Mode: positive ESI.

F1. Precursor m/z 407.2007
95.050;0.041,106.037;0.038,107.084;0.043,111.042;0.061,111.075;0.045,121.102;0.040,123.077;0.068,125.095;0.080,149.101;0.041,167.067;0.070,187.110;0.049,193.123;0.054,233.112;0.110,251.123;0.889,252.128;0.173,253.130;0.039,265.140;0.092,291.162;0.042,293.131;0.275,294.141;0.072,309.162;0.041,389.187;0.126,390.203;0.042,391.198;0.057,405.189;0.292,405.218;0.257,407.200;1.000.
Best ion formula, uncertain: C20H32NaO7+. It comes off at 249 s.

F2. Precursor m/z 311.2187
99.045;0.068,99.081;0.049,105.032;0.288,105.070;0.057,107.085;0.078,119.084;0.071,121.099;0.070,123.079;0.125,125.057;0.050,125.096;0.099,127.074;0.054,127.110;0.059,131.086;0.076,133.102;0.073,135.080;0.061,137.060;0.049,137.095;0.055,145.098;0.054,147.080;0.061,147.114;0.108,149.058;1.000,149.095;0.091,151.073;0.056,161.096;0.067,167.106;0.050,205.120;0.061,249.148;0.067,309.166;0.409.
Best ion formula, uncertain: C18H31O4+. Much of the strong signal is not assigned to this ion. It comes off at 247 s.

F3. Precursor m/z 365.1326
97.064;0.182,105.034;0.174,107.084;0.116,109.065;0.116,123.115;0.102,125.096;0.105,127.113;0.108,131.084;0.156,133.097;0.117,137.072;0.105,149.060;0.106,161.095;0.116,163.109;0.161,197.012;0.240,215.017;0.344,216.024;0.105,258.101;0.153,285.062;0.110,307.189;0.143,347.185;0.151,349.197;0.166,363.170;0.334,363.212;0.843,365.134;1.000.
Best ion formula, uncertain: C20H22NaO5+. This ion alone may not settle the call. It comes off at 270 s.

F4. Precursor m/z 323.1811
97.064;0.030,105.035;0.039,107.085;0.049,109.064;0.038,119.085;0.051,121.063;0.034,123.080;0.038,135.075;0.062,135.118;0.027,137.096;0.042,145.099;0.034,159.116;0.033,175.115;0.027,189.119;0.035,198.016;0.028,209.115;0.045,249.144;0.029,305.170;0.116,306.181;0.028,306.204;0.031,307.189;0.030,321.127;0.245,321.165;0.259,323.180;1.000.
Best ion formula, uncertain: C16H28NaO5+. A better scan would help confirm this. It comes off at 243 s.

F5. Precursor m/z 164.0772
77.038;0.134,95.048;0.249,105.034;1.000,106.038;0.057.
Composition C10H11O2+; not identified further. What was isolated is the M+1 isotope of that ion. Confidence 0.95. It comes off at 273 s.

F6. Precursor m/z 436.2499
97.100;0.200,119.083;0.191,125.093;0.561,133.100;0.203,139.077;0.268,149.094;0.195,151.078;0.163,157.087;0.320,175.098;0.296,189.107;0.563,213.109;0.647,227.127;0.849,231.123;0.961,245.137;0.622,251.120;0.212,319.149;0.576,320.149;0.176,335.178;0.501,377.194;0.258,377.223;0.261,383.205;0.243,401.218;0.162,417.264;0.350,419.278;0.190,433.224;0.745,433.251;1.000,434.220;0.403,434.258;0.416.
Composition C20H38NO9+; not identified further. A better scan would help confirm this. It comes off at 275 s.

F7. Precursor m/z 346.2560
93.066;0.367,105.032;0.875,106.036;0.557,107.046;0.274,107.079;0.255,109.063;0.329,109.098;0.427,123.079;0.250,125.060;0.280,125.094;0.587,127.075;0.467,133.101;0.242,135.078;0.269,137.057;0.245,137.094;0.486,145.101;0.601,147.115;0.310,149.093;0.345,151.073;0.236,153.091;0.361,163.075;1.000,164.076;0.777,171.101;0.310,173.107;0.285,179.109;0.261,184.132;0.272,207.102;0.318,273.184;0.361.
Best ion formula, uncertain: C18H36NO5+. A better scan would help confirm this. Much of the strong signal is not assigned to this ion. It comes off at 244 s.

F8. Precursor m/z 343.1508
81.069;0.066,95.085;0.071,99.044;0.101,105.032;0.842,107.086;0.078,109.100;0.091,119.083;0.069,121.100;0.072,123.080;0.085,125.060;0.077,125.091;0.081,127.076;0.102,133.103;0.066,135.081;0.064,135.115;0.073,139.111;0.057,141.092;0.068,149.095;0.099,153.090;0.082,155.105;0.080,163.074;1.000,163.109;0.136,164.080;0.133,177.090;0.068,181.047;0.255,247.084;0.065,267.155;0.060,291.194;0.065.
Tentatively Di(propylene glycol) dibenzoate, CC(COCC(C)OC(=O)c1ccccc1)OC(=O)c1ccccc1 or a related isomer (C20H22O5, [M+H]+). A better scan would help confirm this. Confidence 0.64. It comes off at 252 s.
Candidates for C20H22O5 [M+H]+, with the chance of each: 32% Di(propylene glycol) dibenzoate, CC(COCC(C)OC(=O)c1ccccc1)OC(=O)c1ccccc1 | 18% 3-(3-benzoyloxypropoxy)propyl benzoate, O=C(OCCCOCCCOC(=O)c1ccccc1)c1ccccc1 | 9% 2-(2-benzoyloxypropoxy)propyl benzoate, CC(COC(=O)c1ccccc1)OCC(C)OC(=O)c1ccccc1 | 4% 2-(1-benzoyloxypropan-2-yloxy)propyl benzoate, CC(COC(=O)c1ccccc1)OC(C)COC(=O)c1ccccc1 | 37% none of these
Fragment ions: 177.090: C11H13O2+ | 163.074: C10H11O2+ | 155.105: C9H15O2+ | 153.090: C9H13O2+ | 149.095: C10H13O+ | 141.092: C8H13O2+ | 139.111: C9H15O+ | 135.081: C9H11O+ | 133.103: C10H13+ | 127.076: C7H11O2+ | 125.060: C7H9O2+ | 123.080: C8H11O+ | 121.100: C9H13+ | 109.100: C8H13+ | 107.086: C8H11+ | 105.032: C7H5O+ | 99.044: C5H7O2+ | 95.085: C7H11+ | 81.069: C6H9+

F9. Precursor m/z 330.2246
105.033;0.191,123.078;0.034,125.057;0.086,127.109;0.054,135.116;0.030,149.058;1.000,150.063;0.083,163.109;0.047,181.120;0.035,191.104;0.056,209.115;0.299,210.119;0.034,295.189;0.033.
Ion C17H32NO5+, likely [M+NH4]+ of C17H28O5; structure open. A better scan would help confirm this. Confidence 0.75. It comes off at 258 s.
Fragment ions: 149.058: C9H9O2+ | 105.033: C7H5O+

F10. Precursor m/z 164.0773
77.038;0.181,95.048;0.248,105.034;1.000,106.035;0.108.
Composition C10H11O2+; not identified further. What was isolated is the M+1 isotope of that ion. Confidence 0.92. It comes off at 266 s.

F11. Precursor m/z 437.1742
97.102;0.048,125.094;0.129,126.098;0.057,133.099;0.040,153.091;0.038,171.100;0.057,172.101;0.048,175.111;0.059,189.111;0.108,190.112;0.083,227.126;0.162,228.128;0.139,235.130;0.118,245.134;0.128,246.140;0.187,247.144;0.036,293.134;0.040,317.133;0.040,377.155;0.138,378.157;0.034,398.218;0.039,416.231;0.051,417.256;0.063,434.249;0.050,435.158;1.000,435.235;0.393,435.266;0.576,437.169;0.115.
Best ion formula, uncertain: C20H30NaO9+. A better scan would help confirm this. Much of the strong signal is not assigned to this ion. It comes off at 288 s.

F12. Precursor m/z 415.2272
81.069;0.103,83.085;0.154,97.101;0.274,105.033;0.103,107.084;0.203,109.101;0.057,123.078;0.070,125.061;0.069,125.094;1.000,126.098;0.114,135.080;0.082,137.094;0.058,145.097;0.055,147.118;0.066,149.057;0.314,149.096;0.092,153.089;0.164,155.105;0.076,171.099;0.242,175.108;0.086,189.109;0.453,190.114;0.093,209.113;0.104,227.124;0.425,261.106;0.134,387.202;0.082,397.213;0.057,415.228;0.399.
Fragments with one fitting formula: 97.101 C7H13+, 83.085 C6H11+. It comes off at 288 s.

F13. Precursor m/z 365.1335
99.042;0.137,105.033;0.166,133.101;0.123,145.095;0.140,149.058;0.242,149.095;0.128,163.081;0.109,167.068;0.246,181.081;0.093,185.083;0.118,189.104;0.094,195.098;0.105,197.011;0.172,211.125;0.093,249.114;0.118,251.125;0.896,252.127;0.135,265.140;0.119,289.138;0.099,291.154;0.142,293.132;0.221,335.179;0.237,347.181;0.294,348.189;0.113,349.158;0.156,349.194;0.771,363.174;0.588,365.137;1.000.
Best ion formula, uncertain: C20H22NaO5+. A better scan would help confirm this. It comes off at 235 s.

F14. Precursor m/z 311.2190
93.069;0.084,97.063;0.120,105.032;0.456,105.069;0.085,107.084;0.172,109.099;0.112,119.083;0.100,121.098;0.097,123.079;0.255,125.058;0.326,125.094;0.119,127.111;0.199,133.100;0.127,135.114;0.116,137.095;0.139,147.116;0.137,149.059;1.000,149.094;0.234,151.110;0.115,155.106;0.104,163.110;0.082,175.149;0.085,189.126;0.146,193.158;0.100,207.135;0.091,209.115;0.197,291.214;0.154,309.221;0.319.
Best ion formula, uncertain: C18H31O4+. A better scan would help confirm this. Confidence 0.73. It comes off at 255 s.
Fragment ions: 209.115: C12H17O3+ | 193.158: C13H21O+ | 175.149: C13H19+ | 163.110: C11H15O+ | 155.106: C9H15O2+ | 149.059: C9H9O2+ | 147.116: C11H15+ | 137.095: C9H13O+ | 133.100: C10H13+ | 127.111: C8H15O+ | 123.079: C8H11O+ | 107.084: C8H11+ | 105.069: C8H9+ | 105.032: C7H5O+ | 97.063: C6H9O+ | 93.069: C7H9+

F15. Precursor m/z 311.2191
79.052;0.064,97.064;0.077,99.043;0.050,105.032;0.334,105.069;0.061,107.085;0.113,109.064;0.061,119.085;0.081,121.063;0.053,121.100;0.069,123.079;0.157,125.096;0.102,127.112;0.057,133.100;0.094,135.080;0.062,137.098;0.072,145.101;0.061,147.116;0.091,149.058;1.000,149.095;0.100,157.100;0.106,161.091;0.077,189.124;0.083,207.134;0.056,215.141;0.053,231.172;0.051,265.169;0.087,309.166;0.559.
Best ion formula, uncertain: C18H31O4+. Confidence 0.52. It comes off at 246 s.
Fragment ions: 231.172: C16H23O+ (C2H8O3 lost) | 215.141: C15H19O+ (C3H12O3 lost) | 157.100: C12H13+ | 149.095: C10H13O+ | 149.058: C9H9O2+ | 147.116: C11H15+ | 145.101: C11H13+ | 137.098: C9H13O+ | 135.080: C9H11O+ | 133.100: C10H13+ | 127.112: C8H15O+ | 125.096: C8H13O+ | 121.100: C9H13+ | 121.063: C8H9O+ | 119.085: C9H11+ | 109.064: C7H9O+ | 107.085: C8H11+ | 105.069: C8H9+ | 105.032: C7H5O+ | 99.043: C5H7O2+ | 97.064: C6H9O+

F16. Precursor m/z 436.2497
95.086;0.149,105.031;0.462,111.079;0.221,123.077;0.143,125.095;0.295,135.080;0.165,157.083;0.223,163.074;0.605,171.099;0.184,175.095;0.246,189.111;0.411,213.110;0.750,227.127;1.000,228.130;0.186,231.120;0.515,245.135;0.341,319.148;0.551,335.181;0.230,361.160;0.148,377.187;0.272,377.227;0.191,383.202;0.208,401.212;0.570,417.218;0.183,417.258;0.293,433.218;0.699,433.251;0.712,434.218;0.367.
Best ion formula, uncertain: C20H38NO9+. A better scan would help confirm this. It comes off at 279 s.

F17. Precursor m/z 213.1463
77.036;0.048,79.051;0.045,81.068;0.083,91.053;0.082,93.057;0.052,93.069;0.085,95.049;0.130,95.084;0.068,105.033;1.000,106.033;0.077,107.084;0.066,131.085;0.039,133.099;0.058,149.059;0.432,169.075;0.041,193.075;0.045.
Composition C12H21O3+; not identified further. A better scan would help confirm this. Confidence 0.96. It comes off at 285 s.
Fragment ions: 105.033: C7H5O+ | 95.084: C7H11+ | 95.049: C6H7O+ | 93.069: C7H9+ | 93.057: C3H9O3+ | 91.053: C7H7+ | 81.068: C6H9+

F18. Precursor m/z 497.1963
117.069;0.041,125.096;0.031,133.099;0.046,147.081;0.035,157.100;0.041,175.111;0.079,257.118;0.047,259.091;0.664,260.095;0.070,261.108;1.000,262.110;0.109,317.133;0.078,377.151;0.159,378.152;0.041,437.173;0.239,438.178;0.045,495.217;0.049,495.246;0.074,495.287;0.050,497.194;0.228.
Ion C22H34NaO11+, likely [M+Na]+ of C22H34O11; structure open. A better scan would help confirm this. Confidence 0.91. It comes off at 287 s.
Fragment ions: 261.108: C13H18NaO4+ | 259.091: C13H16NaO4+ | 257.118: C16H17O3+

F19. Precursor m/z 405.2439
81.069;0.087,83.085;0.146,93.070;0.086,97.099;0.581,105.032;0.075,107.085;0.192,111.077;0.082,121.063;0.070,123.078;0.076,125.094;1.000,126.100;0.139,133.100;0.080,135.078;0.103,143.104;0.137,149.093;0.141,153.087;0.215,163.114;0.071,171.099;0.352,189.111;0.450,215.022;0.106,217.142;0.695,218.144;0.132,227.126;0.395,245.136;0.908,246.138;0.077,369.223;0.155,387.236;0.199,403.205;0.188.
Best ion formula, uncertain: C20H37O8+. It comes off at 279 s.
Fragment ions: 387.236: C20H35O7+ (H2O lost) | 227.126: C12H19O4+ | 217.142: C11H21O4+ | 189.111: C9H17O4+ | 163.114: C11H15O+ | 133.100: C10H13+ | 125.094: C8H13O+ | 107.085: C8H11+ | 105.032: C7H5O+ | 97.099: C7H13+ | 93.070: C7H9+ | 83.085: C6H11+ | 81.069: C6H9+

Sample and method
Sample origin: Homo sapiens
Instrument: maXis
Preparation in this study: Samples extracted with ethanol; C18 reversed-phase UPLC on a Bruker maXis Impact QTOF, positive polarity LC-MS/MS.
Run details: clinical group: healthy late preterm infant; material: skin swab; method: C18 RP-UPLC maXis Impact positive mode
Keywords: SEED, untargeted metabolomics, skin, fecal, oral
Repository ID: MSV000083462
